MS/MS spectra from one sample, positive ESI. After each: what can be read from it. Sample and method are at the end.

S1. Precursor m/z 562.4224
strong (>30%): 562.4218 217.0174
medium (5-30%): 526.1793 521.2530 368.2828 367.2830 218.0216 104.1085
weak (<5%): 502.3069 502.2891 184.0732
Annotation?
Tentative formulas, best first: C30H61NO6P+ (score 0.45, explains 53%). tR 3.2 min.

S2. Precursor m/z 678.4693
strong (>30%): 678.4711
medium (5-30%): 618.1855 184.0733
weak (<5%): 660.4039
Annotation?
C35H69NO9P+; most likely C35H68NO9P as [M+H]+. No structure assigned. tR 3.2 min.
Assigned peaks: 184.0733 C5H15NO4P+; 678.4711 C35H69NO9P+ precursor

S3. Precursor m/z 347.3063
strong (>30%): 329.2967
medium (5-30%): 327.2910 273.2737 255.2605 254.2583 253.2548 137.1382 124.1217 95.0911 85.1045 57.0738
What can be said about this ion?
Tentative formulas, best first: C22H39N2O+ (score 0.89, explains 29%). Top candidate: [M+H]+ of C22H38N2O. Under C22H39N2O+: main product ions: 329.2967 C22H37N2+, 253.2548 C17H33O+. Precursor loses H2O to 329.2967. tR 3.2 min.

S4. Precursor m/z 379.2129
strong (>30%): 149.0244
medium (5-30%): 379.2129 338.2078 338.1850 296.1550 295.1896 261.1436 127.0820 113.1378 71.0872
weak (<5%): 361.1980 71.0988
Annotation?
Tentative formulas, best first: C21H31O6+ (score 0.14, explains 42%). tR 3.2 min.

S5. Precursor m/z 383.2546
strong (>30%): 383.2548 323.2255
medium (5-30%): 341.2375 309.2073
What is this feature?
Tentative composition C20H40KO4+. Another ion of the same compound would help confirm this. tR 3.2 min.

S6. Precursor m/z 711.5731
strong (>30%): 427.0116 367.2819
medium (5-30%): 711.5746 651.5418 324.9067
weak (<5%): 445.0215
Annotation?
Tentative composition C40H80NaO8+. tR 3.2 min.
Assigned peaks: 367.2819 C20H40NaO4+; 711.5746 C40H80NaO8+ precursor

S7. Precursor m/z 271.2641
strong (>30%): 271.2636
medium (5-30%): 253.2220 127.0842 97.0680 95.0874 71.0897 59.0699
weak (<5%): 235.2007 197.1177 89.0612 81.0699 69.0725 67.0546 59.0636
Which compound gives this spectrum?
Composition C17H35O2+; not identified further. This scan alone may not settle the call. tR 3.2 min.

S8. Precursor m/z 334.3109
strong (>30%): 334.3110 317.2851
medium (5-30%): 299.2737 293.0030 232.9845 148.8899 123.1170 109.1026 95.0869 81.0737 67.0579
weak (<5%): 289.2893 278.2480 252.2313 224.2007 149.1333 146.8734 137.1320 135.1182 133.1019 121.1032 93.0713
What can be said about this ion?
Composition C22H40NO+; not identified further. This scan alone may not settle the call. tR 3.3 min.
Assigned peaks: 123.1170 C9H15+; 133.1019 C10H13+; 137.1320 C10H17+; 149.1333 C11H17+; 224.2007 C14H26NO+; 252.2313 C16H30NO+; 278.2480 C18H32NO+; 289.2893 C21H37+; 299.2737 C22H35+; 317.2851 C22H37O+; 334.3110 C22H40NO+ precursor

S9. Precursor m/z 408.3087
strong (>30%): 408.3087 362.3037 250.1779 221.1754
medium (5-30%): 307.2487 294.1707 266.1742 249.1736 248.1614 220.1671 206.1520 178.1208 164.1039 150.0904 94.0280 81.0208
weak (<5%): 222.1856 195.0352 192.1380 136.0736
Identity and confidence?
Tentative composition C24H42NO4+. This scan alone may not settle the call. tR 3.3 min.
Assigned peaks: 81.0208 C4H3NO+•; 94.0280 C5H4NO+; 192.1380 C12H18NO+; 221.1754 C11H25O4+; 222.1856 C14H24NO+; 266.1742 C15H24NO3+; 294.1707 C16H24NO4+; 408.3087 C24H42NO4+ precursor

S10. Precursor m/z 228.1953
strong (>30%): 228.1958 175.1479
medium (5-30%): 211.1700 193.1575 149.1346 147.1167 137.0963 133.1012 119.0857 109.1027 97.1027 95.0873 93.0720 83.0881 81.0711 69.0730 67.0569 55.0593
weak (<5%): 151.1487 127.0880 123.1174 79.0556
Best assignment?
Composition C13H26NO2+; not identified further. This scan alone may not settle the call. tR 3.3 min.

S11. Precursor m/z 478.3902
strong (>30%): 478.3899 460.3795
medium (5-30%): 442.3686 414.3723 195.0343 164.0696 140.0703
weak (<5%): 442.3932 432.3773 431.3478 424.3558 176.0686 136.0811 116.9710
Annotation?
Tentative composition C29H52NO4+. Another ion of the same compound would help confirm this. tR 3.4 min.
Assigned peaks: 414.3723 C28H48NO+; 442.3686 C29H48NO2+; 460.3795 C29H50NO3+; 478.3899 C29H52NO4+ precursor

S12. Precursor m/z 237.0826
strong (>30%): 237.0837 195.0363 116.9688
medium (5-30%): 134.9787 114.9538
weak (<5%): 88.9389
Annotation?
Reads as calcium adduct ion (CaC8H21O3S+). tR 3.5 min.

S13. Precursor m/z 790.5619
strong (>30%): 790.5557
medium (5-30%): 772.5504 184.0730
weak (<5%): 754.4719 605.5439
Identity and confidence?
Tentative composition C42H81NO10P+. Class: Glycerophospholipids. tR 3.5 min.
Assigned peaks: 184.0730 C5H15NO4P+; 772.5504 C42H79NO9P+; 790.5557 C42H81NO10P+ precursor

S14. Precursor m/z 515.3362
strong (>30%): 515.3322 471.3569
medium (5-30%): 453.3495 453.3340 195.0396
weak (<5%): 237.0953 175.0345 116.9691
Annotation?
Tentative composition C29H48NaO6+. This scan alone may not settle the call. tR 3.5 min.

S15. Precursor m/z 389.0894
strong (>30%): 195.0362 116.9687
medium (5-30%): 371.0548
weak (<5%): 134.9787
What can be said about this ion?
C18H15F2N4O2S+; most likely C18H14F2N4O2S as [M+H]+. No structure assigned. tR 3.6 min.
Possible structures for C18H14F2N4O2S [M+H]+ (probability): CCOc1ccc2nc(NC(=O)c3ccc4nc(C(F)F)[nH]c4c3)sc2c1 (0.43); not listed (0.57)
Assigned peaks: 116.9687 C3FNOS+•; 371.0548 C18H11F2N3O2S+•

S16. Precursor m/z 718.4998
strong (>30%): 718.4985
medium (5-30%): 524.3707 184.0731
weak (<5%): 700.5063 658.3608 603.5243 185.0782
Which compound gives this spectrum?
Tentative composition C38H73NO9P+. tR 3.6 min.
Assigned peaks: 184.0731 C5H15NO4P+; 524.3707 C26H55NO7P+; 718.4985 C38H73NO9P+ precursor

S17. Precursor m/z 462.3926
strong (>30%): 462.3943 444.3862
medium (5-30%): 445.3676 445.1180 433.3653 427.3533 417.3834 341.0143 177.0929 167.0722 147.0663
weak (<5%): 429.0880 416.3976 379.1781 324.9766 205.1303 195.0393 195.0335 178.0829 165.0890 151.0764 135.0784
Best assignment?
Tentative composition C29H52NO3+. This scan alone may not settle the call. tR 3.6 min.

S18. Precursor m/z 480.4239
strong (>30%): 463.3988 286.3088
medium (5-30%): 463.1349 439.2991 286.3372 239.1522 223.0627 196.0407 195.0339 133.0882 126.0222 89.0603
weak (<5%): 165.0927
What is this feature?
Tentative composition C26H58NO6+. This scan alone may not settle the call. tR 3.6 min.
Possible structures for C26H54O6 [M+NH4]+ (probability): 2-[2-[2-[2-(2-hexadecoxyethoxy)ethoxy]ethoxy]ethoxy]ethanol, CCCCCCCCCCCCCCCCOCCOCCOCCOCCOCCO (0.29); not listed (0.71)
Assigned peaks: 463.3988 C26H55O6+

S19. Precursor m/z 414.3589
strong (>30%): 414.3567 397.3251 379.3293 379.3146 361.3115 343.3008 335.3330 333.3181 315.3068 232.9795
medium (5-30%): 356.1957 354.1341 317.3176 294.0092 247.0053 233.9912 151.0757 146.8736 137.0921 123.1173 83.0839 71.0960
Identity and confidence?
Tentative composition C24H48NO4+. tR 3.7 min.

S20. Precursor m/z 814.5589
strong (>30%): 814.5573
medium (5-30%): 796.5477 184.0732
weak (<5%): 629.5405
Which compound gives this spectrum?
C44H81NO10P+; most likely C44H80NO10P as [M+H]+. No structure assigned. tR 3.7 min.
Assigned peaks: 184.0732 C5H15NO4P+; 796.5477 C44H79NO9P+; 814.5573 C44H81NO10P+ precursor

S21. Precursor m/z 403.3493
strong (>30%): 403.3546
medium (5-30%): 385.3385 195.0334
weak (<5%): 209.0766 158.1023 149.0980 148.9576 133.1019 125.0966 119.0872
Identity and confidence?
Precursor loses H2O to 385.3385. Fragments with one fitting formula: 133.1019 C10H13+, 125.0966 C8H13O+. tR 3.7 min.

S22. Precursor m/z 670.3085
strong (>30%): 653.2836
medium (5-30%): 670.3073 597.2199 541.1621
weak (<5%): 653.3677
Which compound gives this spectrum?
Tentative formulas, best first: C36H45N3NaO8+ (score 0.31, explains 84%); C36H43F3N3O6+ (score 0.11, explains 84%). Precursor loses NH3 to 653.2836. tR 3.8 min.

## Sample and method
Organism listed for the study: Homo sapiens/Rattus norvegicus
Study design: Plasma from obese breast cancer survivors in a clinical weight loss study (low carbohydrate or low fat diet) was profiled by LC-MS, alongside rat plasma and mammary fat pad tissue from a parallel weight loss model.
Method: QTOF positive mode
Data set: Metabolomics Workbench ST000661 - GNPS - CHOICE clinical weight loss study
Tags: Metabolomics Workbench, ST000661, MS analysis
